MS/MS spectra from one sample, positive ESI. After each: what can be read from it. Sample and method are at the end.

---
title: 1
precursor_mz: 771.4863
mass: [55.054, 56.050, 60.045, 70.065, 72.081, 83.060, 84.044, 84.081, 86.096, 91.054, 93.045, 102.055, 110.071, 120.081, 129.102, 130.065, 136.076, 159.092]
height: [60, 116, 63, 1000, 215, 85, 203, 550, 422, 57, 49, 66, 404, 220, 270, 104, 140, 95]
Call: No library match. Formula: undetermined. By mass alone: 159.092 C10H11N2+, 136.076 C8H10NO+, 130.065 C9H8N+, 129.102 C6H13N2O+, 120.081 C8H10N+, 110.071 C5H8N3+, 102.055 C4H8NO2+, 91.054 C7H7+, 86.096 C5H12N+, 84.081 C5H10N+, 84.044 C4H6NO+, 83.060 C4H7N2+, 72.081 C4H10N+, 70.065 C4H8N+, 60.045 C2H6NO+, 56.050 C3H6N+, 55.054 C4H7+. Commonly read as 120.081 (phenylalanine immonium), 110.071 (histidine immonium), 86.096 (leucine or isoleucine immonium), though other structures fit. RT 4.9 min.

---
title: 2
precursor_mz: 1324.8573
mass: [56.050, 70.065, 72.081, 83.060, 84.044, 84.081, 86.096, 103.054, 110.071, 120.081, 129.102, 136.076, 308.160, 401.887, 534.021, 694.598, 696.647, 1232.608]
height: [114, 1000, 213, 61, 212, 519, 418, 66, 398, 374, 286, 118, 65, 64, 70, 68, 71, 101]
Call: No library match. Formula: undetermined. By mass alone: 136.076 C8H10NO+, 129.102 C6H13N2O+, 120.081 C8H10N+, 110.071 C5H8N3+, 103.054 C8H7+, 86.096 C5H12N+, 84.081 C5H10N+, 84.044 C4H6NO+, 83.060 C4H7N2+, 72.081 C4H10N+, 70.065 C4H8N+, 56.050 C3H6N+. Commonly read as 120.081 (phenylalanine immonium), 110.071 (histidine immonium), 86.096 (leucine or isoleucine immonium), though other structures fit. RT 4.9 min.

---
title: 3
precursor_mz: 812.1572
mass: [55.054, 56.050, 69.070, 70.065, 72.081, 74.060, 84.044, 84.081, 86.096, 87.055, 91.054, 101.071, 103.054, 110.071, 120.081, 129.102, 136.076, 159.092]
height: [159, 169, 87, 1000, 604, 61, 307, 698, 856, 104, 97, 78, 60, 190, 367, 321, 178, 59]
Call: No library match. Formula: undetermined. By mass alone: 159.092 C10H11N2+, 136.076 C8H10NO+, 129.102 C6H13N2O+, 120.081 C8H10N+, 110.071 C5H8N3+, 103.054 C8H7+, 101.071 C4H9N2O+, 91.054 C7H7+, 87.055 C3H7N2O+, 86.096 C5H12N+, 84.081 C5H10N+, 84.044 C4H6NO+, 74.060 C3H8NO+, 72.081 C4H10N+, 70.065 C4H8N+, 69.070 C5H9+, 56.050 C3H6N+, 55.054 C4H7+. Commonly read as 136.076 (tyrosine immonium), 120.081 (phenylalanine immonium), 110.071 (histidine immonium), though other structures fit. RT 4.9 min.

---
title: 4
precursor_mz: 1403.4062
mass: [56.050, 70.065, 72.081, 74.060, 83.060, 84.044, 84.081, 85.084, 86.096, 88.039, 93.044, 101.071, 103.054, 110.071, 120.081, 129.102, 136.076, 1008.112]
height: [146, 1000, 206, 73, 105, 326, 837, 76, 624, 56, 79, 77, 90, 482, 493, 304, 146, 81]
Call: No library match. Formula: undetermined. By mass alone: 136.076 C8H10NO+, 129.102 C6H13N2O+, 120.081 C8H10N+, 110.071 C5H8N3+, 103.054 C8H7+, 101.071 C4H9N2O+, 93.044 C5H5N2+, 88.039 C3H6NO2+, 86.096 C5H12N+, 84.081 C5H10N+, 84.044 C4H6NO+, 83.060 C4H7N2+, 74.060 C3H8NO+, 72.081 C4H10N+, 70.065 C4H8N+, 56.050 C3H6N+. Commonly read as 120.081 (phenylalanine immonium), 110.071 (histidine immonium), 86.096 (leucine or isoleucine immonium), though other structures fit. RT 4.9 min.

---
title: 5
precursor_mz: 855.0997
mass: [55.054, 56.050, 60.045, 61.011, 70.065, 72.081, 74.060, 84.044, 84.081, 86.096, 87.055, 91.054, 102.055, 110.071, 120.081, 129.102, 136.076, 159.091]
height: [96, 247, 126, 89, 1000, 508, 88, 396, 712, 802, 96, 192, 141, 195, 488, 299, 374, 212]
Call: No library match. Formula: undetermined. By mass alone: 159.091 C10H11N2+, 136.076 C8H10NO+, 129.102 C6H13N2O+, 120.081 C8H10N+, 110.071 C5H8N3+, 102.055 C4H8NO2+, 91.054 C7H7+, 87.055 C3H7N2O+, 86.096 C5H12N+, 84.081 C5H10N+, 84.044 C4H6NO+, 74.060 C3H8NO+, 72.081 C4H10N+, 70.065 C4H8N+, 60.045 C2H6NO+, 56.050 C3H6N+, 55.054 C4H7+. Commonly read as 159.091 (tryptophan immonium), 136.076 (tyrosine immonium), 120.081 (phenylalanine immonium), though other structures fit. RT 5.0 min.

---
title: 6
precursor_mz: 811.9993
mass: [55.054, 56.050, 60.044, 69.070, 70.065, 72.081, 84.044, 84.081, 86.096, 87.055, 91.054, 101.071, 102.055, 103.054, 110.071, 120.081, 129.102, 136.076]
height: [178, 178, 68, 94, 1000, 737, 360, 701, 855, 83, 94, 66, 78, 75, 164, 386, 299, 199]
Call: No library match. Formula: undetermined. By mass alone: 136.076 C8H10NO+, 129.102 C6H13N2O+, 120.081 C8H10N+, 110.071 C5H8N3+, 103.054 C8H7+, 102.055 C4H8NO2+, 101.071 C4H9N2O+, 91.054 C7H7+, 87.055 C3H7N2O+, 86.096 C5H12N+, 84.081 C5H10N+, 84.044 C4H6NO+, 72.081 C4H10N+, 70.065 C4H8N+, 69.070 C5H9+, 60.044 C2H6NO+, 56.050 C3H6N+, 55.054 C4H7+. Commonly read as 136.076 (tyrosine immonium), 120.081 (phenylalanine immonium), 110.071 (histidine immonium), though other structures fit. RT 5.0 min.

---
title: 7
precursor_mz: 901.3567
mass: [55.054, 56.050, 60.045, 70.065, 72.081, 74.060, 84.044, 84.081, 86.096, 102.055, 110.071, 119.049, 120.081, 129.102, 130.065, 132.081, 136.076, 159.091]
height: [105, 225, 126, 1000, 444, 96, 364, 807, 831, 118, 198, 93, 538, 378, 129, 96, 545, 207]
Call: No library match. Formula: undetermined. By mass alone: 159.091 C10H11N2+, 136.076 C8H10NO+, 132.081 C9H10N+, 130.065 C9H8N+, 129.102 C6H13N2O+, 120.081 C8H10N+, 110.071 C5H8N3+, 102.055 C4H8NO2+, 86.096 C5H12N+, 84.081 C5H10N+, 84.044 C4H6NO+, 74.060 C3H8NO+, 72.081 C4H10N+, 70.065 C4H8N+, 60.045 C2H6NO+, 56.050 C3H6N+, 55.054 C4H7+. Commonly read as 159.091 (tryptophan immonium), 136.076 (tyrosine immonium), 120.081 (phenylalanine immonium), though other structures fit. RT 5.0 min.

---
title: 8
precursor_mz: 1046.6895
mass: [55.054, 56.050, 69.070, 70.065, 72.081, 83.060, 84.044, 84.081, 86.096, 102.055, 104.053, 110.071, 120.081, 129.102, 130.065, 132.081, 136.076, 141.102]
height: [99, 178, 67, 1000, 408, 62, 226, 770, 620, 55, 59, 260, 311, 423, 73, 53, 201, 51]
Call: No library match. Formula: undetermined. By mass alone: 136.076 C8H10NO+, 132.081 C9H10N+, 130.065 C9H8N+, 129.102 C6H13N2O+, 120.081 C8H10N+, 110.071 C5H8N3+, 102.055 C4H8NO2+, 86.096 C5H12N+, 84.081 C5H10N+, 84.044 C4H6NO+, 83.060 C4H7N2+, 72.081 C4H10N+, 70.065 C4H8N+, 69.070 C5H9+, 56.050 C3H6N+, 55.054 C4H7+. Commonly read as 136.076 (tyrosine immonium), 120.081 (phenylalanine immonium), 110.071 (histidine immonium), though other structures fit. RT 5.0 min.

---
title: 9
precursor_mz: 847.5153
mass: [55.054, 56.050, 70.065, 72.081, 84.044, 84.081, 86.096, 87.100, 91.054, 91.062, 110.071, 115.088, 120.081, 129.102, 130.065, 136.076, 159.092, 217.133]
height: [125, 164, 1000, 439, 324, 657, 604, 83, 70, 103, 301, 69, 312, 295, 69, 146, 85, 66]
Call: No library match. Formula: undetermined. By mass alone: 159.092 C10H11N2+, 136.076 C8H10NO+, 130.065 C9H8N+, 129.102 C6H13N2O+, 120.081 C8H10N+, 110.071 C5H8N3+, 91.054 C7H7+, 86.096 C5H12N+, 84.081 C5H10N+, 84.044 C4H6NO+, 72.081 C4H10N+, 70.065 C4H8N+, 56.050 C3H6N+, 55.054 C4H7+. Commonly read as 120.081 (phenylalanine immonium), 110.071 (histidine immonium), 86.096 (leucine or isoleucine immonium), though other structures fit. RT 5.0 min.

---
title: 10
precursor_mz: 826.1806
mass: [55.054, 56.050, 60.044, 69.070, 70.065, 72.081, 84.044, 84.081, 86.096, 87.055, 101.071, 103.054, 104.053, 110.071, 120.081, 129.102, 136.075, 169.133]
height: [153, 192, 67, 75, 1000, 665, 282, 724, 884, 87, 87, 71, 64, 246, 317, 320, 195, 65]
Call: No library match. Formula: undetermined. By mass alone: 169.133 C9H17N2O+, 136.075 C8H10NO+, 129.102 C6H13N2O+, 120.081 C8H10N+, 110.071 C5H8N3+, 103.054 C8H7+, 101.071 C4H9N2O+, 87.055 C3H7N2O+, 86.096 C5H12N+, 84.081 C5H10N+, 84.044 C4H6NO+, 72.081 C4H10N+, 70.065 C4H8N+, 69.070 C5H9+, 60.044 C2H6NO+, 56.050 C3H6N+, 55.054 C4H7+. Commonly read as 136.075 (tyrosine immonium), 120.081 (phenylalanine immonium), 110.071 (histidine immonium), though other structures fit. RT 5.0 min.

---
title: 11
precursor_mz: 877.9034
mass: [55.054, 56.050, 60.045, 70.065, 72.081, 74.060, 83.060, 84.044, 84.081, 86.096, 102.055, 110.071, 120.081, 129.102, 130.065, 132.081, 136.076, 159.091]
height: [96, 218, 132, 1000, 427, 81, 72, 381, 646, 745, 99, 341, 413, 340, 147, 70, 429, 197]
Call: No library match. Formula: undetermined. By mass alone: 159.091 C10H11N2+, 136.076 C8H10NO+, 132.081 C9H10N+, 130.065 C9H8N+, 129.102 C6H13N2O+, 120.081 C8H10N+, 110.071 C5H8N3+, 102.055 C4H8NO2+, 86.096 C5H12N+, 84.081 C5H10N+, 84.044 C4H6NO+, 83.060 C4H7N2+, 74.060 C3H8NO+, 72.081 C4H10N+, 70.065 C4H8N+, 60.045 C2H6NO+, 56.050 C3H6N+, 55.054 C4H7+. Commonly read as 159.091 (tryptophan immonium), 136.076 (tyrosine immonium), 120.081 (phenylalanine immonium), though other structures fit. RT 5.0 min.

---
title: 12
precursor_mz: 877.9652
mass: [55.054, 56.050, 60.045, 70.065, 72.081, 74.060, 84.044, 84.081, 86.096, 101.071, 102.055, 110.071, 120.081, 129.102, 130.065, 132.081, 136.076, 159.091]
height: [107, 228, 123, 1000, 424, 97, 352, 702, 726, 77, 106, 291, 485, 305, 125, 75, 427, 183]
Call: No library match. Formula: undetermined. By mass alone: 159.091 C10H11N2+, 136.076 C8H10NO+, 132.081 C9H10N+, 130.065 C9H8N+, 129.102 C6H13N2O+, 120.081 C8H10N+, 110.071 C5H8N3+, 102.055 C4H8NO2+, 101.071 C4H9N2O+, 86.096 C5H12N+, 84.081 C5H10N+, 84.044 C4H6NO+, 74.060 C3H8NO+, 72.081 C4H10N+, 70.065 C4H8N+, 60.045 C2H6NO+, 56.050 C3H6N+, 55.054 C4H7+. Commonly read as 159.091 (tryptophan immonium), 136.076 (tyrosine immonium), 120.081 (phenylalanine immonium), though other structures fit. RT 5.0 min.

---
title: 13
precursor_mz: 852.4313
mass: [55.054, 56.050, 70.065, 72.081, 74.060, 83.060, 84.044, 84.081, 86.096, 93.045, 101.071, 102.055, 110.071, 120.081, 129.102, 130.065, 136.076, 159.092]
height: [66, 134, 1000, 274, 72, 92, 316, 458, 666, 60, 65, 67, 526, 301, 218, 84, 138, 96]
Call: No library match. Formula: undetermined. By mass alone: 159.092 C10H11N2+, 136.076 C8H10NO+, 130.065 C9H8N+, 129.102 C6H13N2O+, 120.081 C8H10N+, 110.071 C5H8N3+, 102.055 C4H8NO2+, 101.071 C4H9N2O+, 93.045 C5H5N2+, 86.096 C5H12N+, 84.081 C5H10N+, 84.044 C4H6NO+, 83.060 C4H7N2+, 74.060 C3H8NO+, 72.081 C4H10N+, 70.065 C4H8N+, 56.050 C3H6N+, 55.054 C4H7+. Commonly read as 120.081 (phenylalanine immonium), 110.071 (histidine immonium), 86.096 (leucine or isoleucine immonium), though other structures fit. RT 5.0 min.

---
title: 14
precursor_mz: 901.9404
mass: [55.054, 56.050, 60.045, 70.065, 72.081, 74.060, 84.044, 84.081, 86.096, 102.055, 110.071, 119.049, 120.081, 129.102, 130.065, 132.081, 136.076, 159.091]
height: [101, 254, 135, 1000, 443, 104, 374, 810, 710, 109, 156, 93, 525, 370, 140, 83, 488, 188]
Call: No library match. Formula: undetermined. By mass alone: 159.091 C10H11N2+, 136.076 C8H10NO+, 132.081 C9H10N+, 130.065 C9H8N+, 129.102 C6H13N2O+, 120.081 C8H10N+, 110.071 C5H8N3+, 102.055 C4H8NO2+, 86.096 C5H12N+, 84.081 C5H10N+, 84.044 C4H6NO+, 74.060 C3H8NO+, 72.081 C4H10N+, 70.065 C4H8N+, 60.045 C2H6NO+, 56.050 C3H6N+, 55.054 C4H7+. Commonly read as 159.091 (tryptophan immonium), 136.076 (tyrosine immonium), 120.081 (phenylalanine immonium), though other structures fit. RT 5.0 min.

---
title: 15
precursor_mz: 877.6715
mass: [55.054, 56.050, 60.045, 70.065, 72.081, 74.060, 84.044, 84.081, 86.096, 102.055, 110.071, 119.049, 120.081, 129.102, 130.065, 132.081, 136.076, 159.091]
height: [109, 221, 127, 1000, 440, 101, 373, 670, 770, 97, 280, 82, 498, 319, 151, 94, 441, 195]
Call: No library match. Formula: undetermined. By mass alone: 159.091 C10H11N2+, 136.076 C8H10NO+, 132.081 C9H10N+, 130.065 C9H8N+, 129.102 C6H13N2O+, 120.081 C8H10N+, 110.071 C5H8N3+, 102.055 C4H8NO2+, 86.096 C5H12N+, 84.081 C5H10N+, 84.044 C4H6NO+, 74.060 C3H8NO+, 72.081 C4H10N+, 70.065 C4H8N+, 60.045 C2H6NO+, 56.050 C3H6N+, 55.054 C4H7+. Commonly read as 159.091 (tryptophan immonium), 136.076 (tyrosine immonium), 130.065 (indole methylene), though other structures fit. RT 5.0 min.

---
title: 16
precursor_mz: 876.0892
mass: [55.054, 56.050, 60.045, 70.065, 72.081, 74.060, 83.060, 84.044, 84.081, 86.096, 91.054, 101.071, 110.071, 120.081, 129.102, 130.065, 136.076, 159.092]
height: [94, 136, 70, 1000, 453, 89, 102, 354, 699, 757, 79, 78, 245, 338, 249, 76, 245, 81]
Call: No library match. Formula: undetermined. By mass alone: 159.092 C10H11N2+, 136.076 C8H10NO+, 130.065 C9H8N+, 129.102 C6H13N2O+, 120.081 C8H10N+, 110.071 C5H8N3+, 101.071 C4H9N2O+, 91.054 C7H7+, 86.096 C5H12N+, 84.081 C5H10N+, 84.044 C4H6NO+, 83.060 C4H7N2+, 74.060 C3H8NO+, 72.081 C4H10N+, 70.065 C4H8N+, 60.045 C2H6NO+, 56.050 C3H6N+, 55.054 C4H7+. Commonly read as 136.076 (tyrosine immonium), 120.081 (phenylalanine immonium), 110.071 (histidine immonium), though other structures fit. RT 5.0 min.

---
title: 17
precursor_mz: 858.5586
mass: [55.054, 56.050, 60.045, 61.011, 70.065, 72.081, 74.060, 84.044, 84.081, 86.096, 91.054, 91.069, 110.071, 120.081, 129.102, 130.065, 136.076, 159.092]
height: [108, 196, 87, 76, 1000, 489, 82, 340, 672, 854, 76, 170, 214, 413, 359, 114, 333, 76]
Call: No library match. Formula: undetermined. By mass alone: 159.092 C10H11N2+, 136.076 C8H10NO+, 130.065 C9H8N+, 129.102 C6H13N2O+, 120.081 C8H10N+, 91.054 C7H7+, 86.096 C5H12N+, 84.081 C5H10N+, 84.044 C4H6NO+, 74.060 C3H8NO+, 72.081 C4H10N+, 70.065 C4H8N+, 60.045 C2H6NO+, 56.050 C3H6N+, 55.054 C4H7+. Commonly read as 136.076 (tyrosine immonium), 120.081 (phenylalanine immonium), 86.096 (leucine or isoleucine immonium), though other structures fit. RT 5.0 min.

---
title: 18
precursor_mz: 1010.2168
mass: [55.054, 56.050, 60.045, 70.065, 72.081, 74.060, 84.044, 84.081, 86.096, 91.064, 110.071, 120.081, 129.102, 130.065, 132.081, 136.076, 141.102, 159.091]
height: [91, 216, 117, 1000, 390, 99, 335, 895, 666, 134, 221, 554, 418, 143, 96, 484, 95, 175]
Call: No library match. Formula: undetermined. By mass alone: 159.091 C10H11N2+, 141.102 C7H13N2O+, 136.076 C8H10NO+, 132.081 C9H10N+, 130.065 C9H8N+, 129.102 C6H13N2O+, 120.081 C8H10N+, 110.071 C5H8N3+, 86.096 C5H12N+, 84.081 C5H10N+, 84.044 C4H6NO+, 74.060 C3H8NO+, 72.081 C4H10N+, 70.065 C4H8N+, 60.045 C2H6NO+, 56.050 C3H6N+, 55.054 C4H7+. Commonly read as 159.091 (tryptophan immonium), 136.076 (tyrosine immonium), 120.081 (phenylalanine immonium), though other structures fit. RT 5.0 min.

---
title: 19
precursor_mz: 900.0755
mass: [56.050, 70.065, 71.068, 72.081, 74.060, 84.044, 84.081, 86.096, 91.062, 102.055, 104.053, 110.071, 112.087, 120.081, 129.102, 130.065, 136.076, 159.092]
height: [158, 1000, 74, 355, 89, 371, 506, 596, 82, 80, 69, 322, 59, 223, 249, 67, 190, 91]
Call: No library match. Formula: undetermined. By mass alone: 159.092 C10H11N2+, 136.076 C8H10NO+, 130.065 C9H8N+, 129.102 C6H13N2O+, 120.081 C8H10N+, 110.071 C5H8N3+, 102.055 C4H8NO2+, 86.096 C5H12N+, 84.081 C5H10N+, 84.044 C4H6NO+, 74.060 C3H8NO+, 72.081 C4H10N+, 70.065 C4H8N+, 56.050 C3H6N+. Commonly read as 136.076 (tyrosine immonium), 120.081 (phenylalanine immonium), 110.071 (histidine immonium), though other structures fit. RT 5.0 min.

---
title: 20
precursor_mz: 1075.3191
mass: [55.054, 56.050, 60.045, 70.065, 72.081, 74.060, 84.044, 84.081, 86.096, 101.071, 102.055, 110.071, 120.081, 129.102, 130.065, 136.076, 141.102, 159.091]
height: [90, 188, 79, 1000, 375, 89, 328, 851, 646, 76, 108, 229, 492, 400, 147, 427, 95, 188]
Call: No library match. Formula: undetermined. By mass alone: 159.091 C10H11N2+, 141.102 C7H13N2O+, 136.076 C8H10NO+, 130.065 C9H8N+, 129.102 C6H13N2O+, 120.081 C8H10N+, 110.071 C5H8N3+, 102.055 C4H8NO2+, 101.071 C4H9N2O+, 86.096 C5H12N+, 84.081 C5H10N+, 84.044 C4H6NO+, 74.060 C3H8NO+, 72.081 C4H10N+, 70.065 C4H8N+, 60.045 C2H6NO+, 56.050 C3H6N+, 55.054 C4H7+. Commonly read as 159.091 (tryptophan immonium), 136.076 (tyrosine immonium), 120.081 (phenylalanine immonium), though other structures fit. RT 5.0 min.

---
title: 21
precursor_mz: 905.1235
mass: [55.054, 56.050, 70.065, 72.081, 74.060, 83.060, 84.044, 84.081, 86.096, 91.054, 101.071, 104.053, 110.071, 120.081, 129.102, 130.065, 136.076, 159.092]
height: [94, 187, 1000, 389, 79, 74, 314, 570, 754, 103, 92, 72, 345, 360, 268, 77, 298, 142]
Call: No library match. Formula: undetermined. By mass alone: 159.092 C10H11N2+, 136.076 C8H10NO+, 130.065 C9H8N+, 129.102 C6H13N2O+, 120.081 C8H10N+, 110.071 C5H8N3+, 101.071 C4H9N2O+, 91.054 C7H7+, 86.096 C5H12N+, 84.081 C5H10N+, 84.044 C4H6NO+, 83.060 C4H7N2+, 74.060 C3H8NO+, 72.081 C4H10N+, 70.065 C4H8N+, 56.050 C3H6N+, 55.054 C4H7+. Commonly read as 136.076 (tyrosine immonium), 120.081 (phenylalanine immonium), 110.071 (histidine immonium), though other structures fit. RT 5.1 min.

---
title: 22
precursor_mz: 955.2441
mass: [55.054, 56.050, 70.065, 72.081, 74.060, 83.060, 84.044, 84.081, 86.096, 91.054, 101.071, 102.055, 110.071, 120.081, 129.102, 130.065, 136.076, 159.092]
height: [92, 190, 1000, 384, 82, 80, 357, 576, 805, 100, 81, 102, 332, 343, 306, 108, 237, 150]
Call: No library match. Formula: undetermined. By mass alone: 159.092 C10H11N2+, 136.076 C8H10NO+, 130.065 C9H8N+, 129.102 C6H13N2O+, 120.081 C8H10N+, 110.071 C5H8N3+, 102.055 C4H8NO2+, 101.071 C4H9N2O+, 91.054 C7H7+, 86.096 C5H12N+, 84.081 C5H10N+, 84.044 C4H6NO+, 83.060 C4H7N2+, 74.060 C3H8NO+, 72.081 C4H10N+, 70.065 C4H8N+, 56.050 C3H6N+, 55.054 C4H7+. Commonly read as 136.076 (tyrosine immonium), 120.081 (phenylalanine immonium), 110.071 (histidine immonium), though other structures fit. RT 5.1 min.

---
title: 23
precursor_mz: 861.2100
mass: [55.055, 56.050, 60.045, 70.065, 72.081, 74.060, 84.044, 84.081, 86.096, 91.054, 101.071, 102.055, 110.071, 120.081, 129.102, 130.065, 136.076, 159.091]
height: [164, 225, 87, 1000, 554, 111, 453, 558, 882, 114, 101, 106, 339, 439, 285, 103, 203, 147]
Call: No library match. Formula: undetermined. By mass alone: 159.091 C10H11N2+, 136.076 C8H10NO+, 130.065 C9H8N+, 129.102 C6H13N2O+, 120.081 C8H10N+, 110.071 C5H8N3+, 102.055 C4H8NO2+, 101.071 C4H9N2O+, 91.054 C7H7+, 86.096 C5H12N+, 84.081 C5H10N+, 84.044 C4H6NO+, 74.060 C3H8NO+, 72.081 C4H10N+, 70.065 C4H8N+, 60.045 C2H6NO+, 56.050 C3H6N+, 55.055 C4H7+. Commonly read as 136.076 (tyrosine immonium), 120.081 (phenylalanine immonium), 110.071 (histidine immonium), though other structures fit. RT 5.1 min.

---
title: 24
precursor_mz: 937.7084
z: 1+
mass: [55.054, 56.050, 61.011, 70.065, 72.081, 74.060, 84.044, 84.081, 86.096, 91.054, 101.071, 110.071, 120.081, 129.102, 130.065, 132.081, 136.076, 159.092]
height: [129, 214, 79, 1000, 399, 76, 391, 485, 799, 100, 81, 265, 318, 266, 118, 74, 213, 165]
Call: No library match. Formula: undetermined. By mass alone: 159.092 C10H11N2+, 136.076 C8H10NO+, 132.081 C9H10N+, 130.065 C9H8N+, 129.102 C6H13N2O+, 120.081 C8H10N+, 110.071 C5H8N3+, 101.071 C4H9N2O+, 91.054 C7H7+, 86.096 C5H12N+, 84.081 C5H10N+, 84.044 C4H6NO+, 74.060 C3H8NO+, 72.081 C4H10N+, 70.065 C4H8N+, 56.050 C3H6N+, 55.054 C4H7+. Commonly read as 159.092 (tryptophan immonium), 136.076 (tyrosine immonium), 120.081 (phenylalanine immonium), though other structures fit. RT 5.1 min.

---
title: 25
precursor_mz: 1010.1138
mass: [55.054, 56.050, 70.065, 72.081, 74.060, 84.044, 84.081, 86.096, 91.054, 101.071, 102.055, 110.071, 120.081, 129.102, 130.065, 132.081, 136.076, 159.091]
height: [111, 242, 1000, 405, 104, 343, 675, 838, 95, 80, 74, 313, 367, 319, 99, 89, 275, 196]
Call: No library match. Formula: undetermined. By mass alone: 159.091 C10H11N2+, 136.076 C8H10NO+, 132.081 C9H10N+, 130.065 C9H8N+, 129.102 C6H13N2O+, 120.081 C8H10N+, 110.071 C5H8N3+, 102.055 C4H8NO2+, 101.071 C4H9N2O+, 91.054 C7H7+, 86.096 C5H12N+, 84.081 C5H10N+, 84.044 C4H6NO+, 74.060 C3H8NO+, 72.081 C4H10N+, 70.065 C4H8N+, 56.050 C3H6N+, 55.054 C4H7+. Commonly read as 159.091 (tryptophan immonium), 136.076 (tyrosine immonium), 120.081 (phenylalanine immonium), though other structures fit. RT 5.1 min.

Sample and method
Source: Mus musculus
MS platform: Q Exactive
Preparation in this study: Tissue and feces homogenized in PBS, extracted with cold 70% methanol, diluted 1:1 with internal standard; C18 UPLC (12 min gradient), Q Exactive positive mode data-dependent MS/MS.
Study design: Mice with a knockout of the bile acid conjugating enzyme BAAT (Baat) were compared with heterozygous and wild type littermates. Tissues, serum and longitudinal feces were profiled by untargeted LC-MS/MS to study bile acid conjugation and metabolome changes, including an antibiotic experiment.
Material: feces
Genotype: wild type
Extract: 70% methanol
Title: BAAT knockout mouse metabolome
